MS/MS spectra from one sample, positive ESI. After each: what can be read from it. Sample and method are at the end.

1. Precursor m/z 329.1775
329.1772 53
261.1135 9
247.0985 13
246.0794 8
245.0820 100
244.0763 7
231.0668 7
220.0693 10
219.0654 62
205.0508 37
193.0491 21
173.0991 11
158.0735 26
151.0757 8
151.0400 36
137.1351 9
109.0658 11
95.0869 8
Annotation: Ion formula probably C20H25O4+. Confidence 0.69. Retention 232 s.
Candidates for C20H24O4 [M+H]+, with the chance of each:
  COc1cc(O)c2ccc(=O)oc2c1CC=C(C)CCC=C(C)C 14%
  other 86%
Assigned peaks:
  329.1772: C20H25O4+ (precursor)
  261.1135: C15H17O4+
  247.0985: C14H15O4+
  245.0820: C14H13O4+
  231.0668: C13H11O4+
  219.0654: C12H11O4+
  205.0508: C11H9O4+
  193.0491: C10H9O4+
  151.0757: C9H11O2+
  151.0400: C8H7O3+
  109.0658: C7H9O+
  95.0869: C7H11+

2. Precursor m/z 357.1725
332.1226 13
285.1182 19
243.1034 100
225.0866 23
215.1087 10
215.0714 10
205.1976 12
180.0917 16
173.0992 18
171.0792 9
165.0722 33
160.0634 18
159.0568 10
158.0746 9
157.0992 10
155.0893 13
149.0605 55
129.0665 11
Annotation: Ion formula probably C21H25O5+. A better scan would help confirm this. Confidence 0.68. Retention 225 s.
Assigned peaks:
  243.1034: C15H15O3+
  215.1087: C14H15O2+
  215.0714: C13H11O3+
  171.0792: C12H11O+
  149.0605: C9H9O2+

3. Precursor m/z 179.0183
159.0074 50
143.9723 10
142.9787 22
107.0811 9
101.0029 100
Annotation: Ion formula probably C4H12NaO2S2+. A better scan would help confirm this. Confidence 0.62. Retention 35 s.
Assigned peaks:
  101.0029: C2H6NaOS+

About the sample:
Mass spectrometer: Maxis II HD Bruker q-TOF
This injection: run type: standard; material: (E)-3-(3-hydroxy-4-methoxyphenyl)prop-2-enoic acid
Data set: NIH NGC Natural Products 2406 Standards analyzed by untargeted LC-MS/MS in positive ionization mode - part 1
Tags: Natural Products, NIH, Standards, Spectral libraries, Pure compounds
